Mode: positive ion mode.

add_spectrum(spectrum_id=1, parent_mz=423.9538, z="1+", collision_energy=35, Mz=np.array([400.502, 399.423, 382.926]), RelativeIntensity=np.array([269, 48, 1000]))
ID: Likely inorganic or metal-containing ion. A better scan would help confirm this. It comes off at 559 s.

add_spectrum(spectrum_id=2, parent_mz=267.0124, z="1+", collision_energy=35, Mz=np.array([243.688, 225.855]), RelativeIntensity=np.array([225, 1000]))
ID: Likely inorganic or metal-containing ion. A better scan would help confirm this. It comes off at 560 s.

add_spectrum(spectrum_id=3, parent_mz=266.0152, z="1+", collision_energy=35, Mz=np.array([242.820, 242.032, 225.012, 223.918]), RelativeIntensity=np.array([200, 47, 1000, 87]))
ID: Likely inorganic or metal-containing ion. A better scan would help confirm this. It comes off at 562 s.

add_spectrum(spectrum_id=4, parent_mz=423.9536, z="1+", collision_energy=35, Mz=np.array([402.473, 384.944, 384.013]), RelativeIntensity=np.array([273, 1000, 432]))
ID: Likely inorganic or metal-containing ion. A better scan would help confirm this. It comes off at 566 s.

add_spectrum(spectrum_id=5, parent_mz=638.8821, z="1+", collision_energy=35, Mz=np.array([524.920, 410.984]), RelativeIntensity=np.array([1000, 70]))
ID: Likely inorganic or metal-containing ion. A better scan would help confirm this. It comes off at 569 s.

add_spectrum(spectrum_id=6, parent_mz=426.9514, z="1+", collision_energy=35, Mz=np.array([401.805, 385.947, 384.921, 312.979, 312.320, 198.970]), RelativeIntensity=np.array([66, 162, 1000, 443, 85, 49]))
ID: Likely inorganic or metal-containing ion. A better scan would help confirm this. It comes off at 572 s.

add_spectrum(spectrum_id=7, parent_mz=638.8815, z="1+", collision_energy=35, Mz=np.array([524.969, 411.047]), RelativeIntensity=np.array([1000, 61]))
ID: Likely inorganic or metal-containing ion. A better scan would help confirm this. It comes off at 573 s.

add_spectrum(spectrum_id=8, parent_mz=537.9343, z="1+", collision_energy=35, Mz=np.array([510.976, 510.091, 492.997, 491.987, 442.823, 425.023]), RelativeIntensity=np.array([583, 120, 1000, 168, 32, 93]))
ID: Likely inorganic or metal-containing ion. A better scan would help confirm this. It comes off at 574 s.

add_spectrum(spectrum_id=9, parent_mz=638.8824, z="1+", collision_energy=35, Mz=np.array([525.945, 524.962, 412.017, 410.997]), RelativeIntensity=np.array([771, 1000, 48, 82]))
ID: Likely inorganic or metal-containing ion. It comes off at 575 s.

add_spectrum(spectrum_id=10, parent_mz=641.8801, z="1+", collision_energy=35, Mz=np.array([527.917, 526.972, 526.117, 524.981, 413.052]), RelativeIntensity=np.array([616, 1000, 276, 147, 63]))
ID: Likely inorganic or metal-containing ion. It comes off at 579 s.

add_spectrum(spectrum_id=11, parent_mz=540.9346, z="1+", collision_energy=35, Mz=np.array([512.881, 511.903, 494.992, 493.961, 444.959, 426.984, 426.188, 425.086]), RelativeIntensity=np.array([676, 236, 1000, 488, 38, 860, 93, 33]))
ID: Likely inorganic or metal-containing ion. The spectrum may be mixed. It comes off at 581 s.

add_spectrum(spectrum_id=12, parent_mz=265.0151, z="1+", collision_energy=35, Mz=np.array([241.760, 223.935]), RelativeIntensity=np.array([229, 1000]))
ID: Likely inorganic or metal-containing ion. A better scan would help confirm this. It comes off at 588 s.

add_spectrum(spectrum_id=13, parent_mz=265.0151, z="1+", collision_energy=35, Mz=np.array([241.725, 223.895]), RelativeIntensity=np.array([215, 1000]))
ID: Likely inorganic or metal-containing ion. A better scan would help confirm this. It comes off at 589 s.

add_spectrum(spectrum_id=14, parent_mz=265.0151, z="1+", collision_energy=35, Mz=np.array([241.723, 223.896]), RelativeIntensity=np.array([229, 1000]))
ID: Likely inorganic or metal-containing ion. A better scan would help confirm this. It comes off at 591 s.

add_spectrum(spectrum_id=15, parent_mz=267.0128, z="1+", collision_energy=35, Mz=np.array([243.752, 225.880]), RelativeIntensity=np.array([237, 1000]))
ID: Likely inorganic or metal-containing ion. A better scan would help confirm this. It comes off at 592 s.

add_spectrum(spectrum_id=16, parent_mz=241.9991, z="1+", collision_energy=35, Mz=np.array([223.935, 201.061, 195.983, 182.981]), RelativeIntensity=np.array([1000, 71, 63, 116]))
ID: Likely inorganic or metal-containing ion. It comes off at 593 s.

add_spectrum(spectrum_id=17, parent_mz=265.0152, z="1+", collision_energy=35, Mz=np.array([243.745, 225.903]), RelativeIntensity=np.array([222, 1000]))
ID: Likely inorganic or metal-containing ion. A better scan would help confirm this. It comes off at 593 s.

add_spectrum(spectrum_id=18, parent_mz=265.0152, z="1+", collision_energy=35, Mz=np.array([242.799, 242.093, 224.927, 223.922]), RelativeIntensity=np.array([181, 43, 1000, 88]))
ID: Likely inorganic or metal-containing ion. It comes off at 593 s.

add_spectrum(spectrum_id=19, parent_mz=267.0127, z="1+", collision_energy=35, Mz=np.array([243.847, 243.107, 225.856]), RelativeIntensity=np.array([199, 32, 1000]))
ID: Likely inorganic or metal-containing ion. A better scan would help confirm this. It comes off at 594 s.

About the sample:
Listed for the study as a whole: Petroselinum crispum, blank sample
Acquired on: LTQ-FT (Thermo Fisher Scientific)
Sample metadata: organism: Petroselinum crispum; tissue: root; cultivar: Paramount; treatment: cultivation shelf grown
Study: LC-MS analysis of parsley
